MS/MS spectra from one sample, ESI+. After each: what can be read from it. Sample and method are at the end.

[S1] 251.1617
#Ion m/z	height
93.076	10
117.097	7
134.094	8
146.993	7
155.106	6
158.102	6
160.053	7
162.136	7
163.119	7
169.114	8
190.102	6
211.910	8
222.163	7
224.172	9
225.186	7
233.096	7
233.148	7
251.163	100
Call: Best ion formula, uncertain: C15H23O3+. A better scan would help confirm this. tR 3.9 min.

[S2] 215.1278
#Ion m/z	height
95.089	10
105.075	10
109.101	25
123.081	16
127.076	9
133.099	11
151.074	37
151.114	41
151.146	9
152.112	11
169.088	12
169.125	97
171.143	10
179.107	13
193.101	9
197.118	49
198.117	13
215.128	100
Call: Mass differences fit H2O to 197.118, 2 H2O to 179.107, CH2O2 + H2O to 151.114. Ion C11H19O4+, likely [M+H]+ of C11H18O4; structure open. Estimated probability 0.77. tR 3.8 min.

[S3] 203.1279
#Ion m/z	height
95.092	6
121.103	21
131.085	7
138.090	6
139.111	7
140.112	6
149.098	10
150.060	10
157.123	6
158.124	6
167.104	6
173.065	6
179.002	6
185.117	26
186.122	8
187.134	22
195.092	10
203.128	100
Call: Mass differences fit H2O to 185.117, CH2O2 to 157.123, 3 H2O to 149.098, CH2O2 + H2O to 139.111. Ion C10H19O4+, likely [M+H]+ of C10H18O4; structure open. tR 3.5 min.

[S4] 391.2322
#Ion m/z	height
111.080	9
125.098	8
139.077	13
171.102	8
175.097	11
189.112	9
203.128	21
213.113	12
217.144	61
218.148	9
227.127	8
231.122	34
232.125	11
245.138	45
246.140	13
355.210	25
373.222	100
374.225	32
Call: Mass differences fit H2O to 373.222, 2 H2O to 355.210. [M+H]+ of C20H32F2O5; best candidate, uncertain: Lubiprostone, CCCCC(F)(F)C1(O)CCC2C(CC(=O)C2CCCCCCC(=O)O)O1. A better scan would help confirm this. Estimated probability 0.51. tR 3.9 min.
Chance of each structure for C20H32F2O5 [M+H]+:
Lubiprostone, CCCCC(F)(F)C1(O)CCC2C(CC(=O)C2CCCCCCC(=O)O)O1, p=51%
not listed, p=49%

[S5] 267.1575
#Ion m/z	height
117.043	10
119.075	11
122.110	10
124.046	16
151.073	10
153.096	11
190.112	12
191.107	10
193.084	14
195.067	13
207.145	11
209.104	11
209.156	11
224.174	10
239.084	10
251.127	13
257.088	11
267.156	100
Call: Ion formula C15H23O4+; adduct and structure open. A better scan would help confirm this. tR 3.6 min.

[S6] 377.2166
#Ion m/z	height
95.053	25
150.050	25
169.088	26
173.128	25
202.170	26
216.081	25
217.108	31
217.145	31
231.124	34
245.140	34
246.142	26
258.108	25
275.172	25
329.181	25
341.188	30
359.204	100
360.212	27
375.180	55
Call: Mass differences fit H2O to 359.204. tR 3.7 min.

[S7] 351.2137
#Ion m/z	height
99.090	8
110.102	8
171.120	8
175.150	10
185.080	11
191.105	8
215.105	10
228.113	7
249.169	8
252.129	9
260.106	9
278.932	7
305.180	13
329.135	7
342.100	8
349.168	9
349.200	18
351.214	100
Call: Best ion formula, uncertain: C20H31O5+. A better scan would help confirm this. tR 3.5 min.

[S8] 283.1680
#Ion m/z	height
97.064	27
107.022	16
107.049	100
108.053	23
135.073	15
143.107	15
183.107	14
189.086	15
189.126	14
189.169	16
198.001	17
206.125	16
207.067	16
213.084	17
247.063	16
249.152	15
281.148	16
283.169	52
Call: Best ion formula, uncertain: C19H23O2+. A better scan would help confirm this. Some main peaks are unassigned, so the spectrum may be mixed. tR 3.6 min.

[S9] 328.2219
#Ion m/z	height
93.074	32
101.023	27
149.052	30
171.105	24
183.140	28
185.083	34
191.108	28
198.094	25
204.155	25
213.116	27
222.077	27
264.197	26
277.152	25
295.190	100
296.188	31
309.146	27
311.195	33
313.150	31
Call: Mass differences fit NH3 to 311.195. Ranked ion formulas (unconfirmed): C16H30N3O4+ 0.70. If right, neutral C16H29N3O4, [M+H]+. tR 3.8 min.

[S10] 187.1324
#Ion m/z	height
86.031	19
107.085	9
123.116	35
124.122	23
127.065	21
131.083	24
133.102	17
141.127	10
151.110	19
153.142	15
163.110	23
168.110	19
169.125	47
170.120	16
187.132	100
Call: Mass differences fit 2 H2O to 151.110, CH2O2 to 141.127, 3 H2O to 133.102, CH2O2 + H2O to 123.116. Best ion formula, uncertain: C10H19O3+. tR 3.6 min.

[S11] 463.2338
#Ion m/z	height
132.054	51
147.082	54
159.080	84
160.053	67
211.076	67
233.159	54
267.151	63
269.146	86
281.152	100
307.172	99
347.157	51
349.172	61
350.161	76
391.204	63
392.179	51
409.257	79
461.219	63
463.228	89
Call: Best ion formula, uncertain: C25H35O8+. A better scan would help confirm this. Some main peaks are unassigned, so the spectrum may be mixed. tR 3.6 min.

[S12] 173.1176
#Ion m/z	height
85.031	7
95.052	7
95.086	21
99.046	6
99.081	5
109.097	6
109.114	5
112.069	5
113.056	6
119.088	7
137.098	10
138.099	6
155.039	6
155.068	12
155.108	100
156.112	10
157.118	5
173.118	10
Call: Mass differences fit H2O to 155.108. Ion C9H17O3+, likely [M+H]+ of C9H16O3; structure open. A better scan would help confirm this. Estimated probability 0.92. tR 3.7 min.
Chance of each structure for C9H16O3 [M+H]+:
Hexacyclonate, O=C(O)CC1(CO)CCCCC1, p=22%
6-(2-hydroxybutyl)oxan-2-one, CCC(O)CC1CCCC(=O)O1, p=8%
FA 9:1+1O, O=CCCCCCCCC(=O)O, p=7%
8-oxo-nonanoic acid, CC(=O)CCCCCCC(=O)O, p=6%
not listed, p=57%

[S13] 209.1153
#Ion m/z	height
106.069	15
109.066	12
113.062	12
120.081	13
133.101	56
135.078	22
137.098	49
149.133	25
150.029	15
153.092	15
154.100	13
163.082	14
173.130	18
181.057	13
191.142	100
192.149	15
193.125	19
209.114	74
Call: Small ions: 113.062 C6H9O2+. tR 3.6 min.

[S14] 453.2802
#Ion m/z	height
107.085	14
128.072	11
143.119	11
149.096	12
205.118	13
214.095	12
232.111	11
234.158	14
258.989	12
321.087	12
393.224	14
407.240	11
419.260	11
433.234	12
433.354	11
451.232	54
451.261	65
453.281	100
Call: Mass differences fit C2H6O to 407.240. Small ions: 128.072 C6H10NO2+. tR 3.6 min.

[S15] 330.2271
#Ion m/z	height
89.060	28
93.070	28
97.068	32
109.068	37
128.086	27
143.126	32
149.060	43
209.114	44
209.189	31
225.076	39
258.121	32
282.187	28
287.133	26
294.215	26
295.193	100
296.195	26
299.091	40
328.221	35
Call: Mass differences fit H2O + NH3 to 295.193. Best ion formula, uncertain: C17H32NO5+. Some main peaks are unassigned, so the spectrum may be mixed. tR 3.8 min.

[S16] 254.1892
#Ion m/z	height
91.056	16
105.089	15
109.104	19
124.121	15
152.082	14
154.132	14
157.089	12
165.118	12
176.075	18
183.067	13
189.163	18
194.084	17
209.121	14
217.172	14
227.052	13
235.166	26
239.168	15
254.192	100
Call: Best ion formula, uncertain: C18H24N+. A better scan would help confirm this. Some main peaks are unassigned, so the spectrum may be mixed. tR 3.8 min.

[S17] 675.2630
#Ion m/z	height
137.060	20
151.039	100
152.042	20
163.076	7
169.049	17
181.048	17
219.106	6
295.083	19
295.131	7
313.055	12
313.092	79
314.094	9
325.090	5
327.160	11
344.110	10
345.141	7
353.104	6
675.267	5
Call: Tentatively COc1cc(CC(CO)C(CO)Cc2ccc(OC3OC(COC(=O)c4ccc(O)c(OC)c4)C(O)C(O)C3O)c(OC)c2)ccc1O or a related isomer (C34H42O14, [M+H]+). Likely class: Lignan glycosides. Estimated probability 0.52. tR 3.5 min.
Chance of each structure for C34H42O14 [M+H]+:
COc1cc(CC(CO)C(CO)Cc2ccc(OC3OC(COC(=O)c4ccc(O)c(OC)c4)C(O)C(O)C3O)c(OC)c2)ccc1O, p=44%
not listed, p=56%

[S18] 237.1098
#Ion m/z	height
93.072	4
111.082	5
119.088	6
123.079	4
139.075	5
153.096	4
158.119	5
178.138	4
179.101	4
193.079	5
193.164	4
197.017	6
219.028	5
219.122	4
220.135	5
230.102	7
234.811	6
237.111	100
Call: Best ion formula, uncertain: C11H18NaO4+. This ion alone may not settle the call. tR 3.5 min.

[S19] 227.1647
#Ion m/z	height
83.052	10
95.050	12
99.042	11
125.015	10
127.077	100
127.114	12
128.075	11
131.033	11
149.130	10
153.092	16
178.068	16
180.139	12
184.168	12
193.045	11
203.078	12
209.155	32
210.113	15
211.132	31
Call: Mass differences fit H2O to 209.155. Best ion formula, uncertain: C13H23O3+. Estimated probability 0.79. tR 3.5 min.

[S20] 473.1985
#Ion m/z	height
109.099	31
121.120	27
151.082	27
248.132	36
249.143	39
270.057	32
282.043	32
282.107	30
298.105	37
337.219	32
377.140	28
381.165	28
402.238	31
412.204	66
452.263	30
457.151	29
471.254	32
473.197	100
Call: Ion formula C20H34NaO11+; adduct and structure open. This ion alone may not settle the call. Some main peaks are unassigned, so the spectrum may be mixed. tR 3.5 min.

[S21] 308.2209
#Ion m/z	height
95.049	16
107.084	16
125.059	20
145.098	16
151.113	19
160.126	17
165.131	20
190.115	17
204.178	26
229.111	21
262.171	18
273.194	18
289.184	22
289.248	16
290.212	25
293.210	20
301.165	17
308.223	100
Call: Mass differences fit H2O to 290.212. Best ion formula, uncertain: C18H30NO3+. A better scan would help confirm this. Some main peaks are unassigned, so the spectrum may be mixed. tR 3.7 min.

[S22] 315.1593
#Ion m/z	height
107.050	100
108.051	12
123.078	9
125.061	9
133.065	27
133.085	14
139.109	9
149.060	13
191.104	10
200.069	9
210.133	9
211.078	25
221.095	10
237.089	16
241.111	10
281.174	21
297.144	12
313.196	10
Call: Ion C19H23O4+, likely [M+H]+ of C19H22O4; structure open. Estimated probability 0.76. tR 3.7 min.

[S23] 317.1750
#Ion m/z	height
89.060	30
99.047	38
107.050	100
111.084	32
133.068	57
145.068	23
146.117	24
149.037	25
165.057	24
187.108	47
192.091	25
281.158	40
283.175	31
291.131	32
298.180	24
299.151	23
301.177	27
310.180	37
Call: Best ion formula, uncertain: C19H25O4+. A better scan would help confirm this. Some main peaks are unassigned, so the spectrum may be mixed. tR 3.5 min.

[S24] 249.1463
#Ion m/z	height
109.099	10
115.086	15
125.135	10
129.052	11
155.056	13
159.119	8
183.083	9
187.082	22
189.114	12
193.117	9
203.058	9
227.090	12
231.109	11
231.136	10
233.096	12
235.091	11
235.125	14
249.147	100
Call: Mass differences fit H2O to 231.136. Best ion formula, uncertain: C13H22NaO3+. This ion alone may not settle the call. tR 3.6 min.

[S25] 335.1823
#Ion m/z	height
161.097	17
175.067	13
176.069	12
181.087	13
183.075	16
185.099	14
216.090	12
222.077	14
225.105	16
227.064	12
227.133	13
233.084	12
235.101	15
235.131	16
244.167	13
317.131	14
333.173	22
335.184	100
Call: Best ion formula, uncertain: C17H28NaO5+. This ion alone may not settle the call. tR 3.8 min.

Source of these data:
Organism or sample type: Homo sapiens
Instrument: maXis
Run details: method: reverse phase C18, positive ESI, Maxis Impact II; clinical group: healthy; time: Week 10; material: skin swab, upper back
Title: Lululemon clothes study
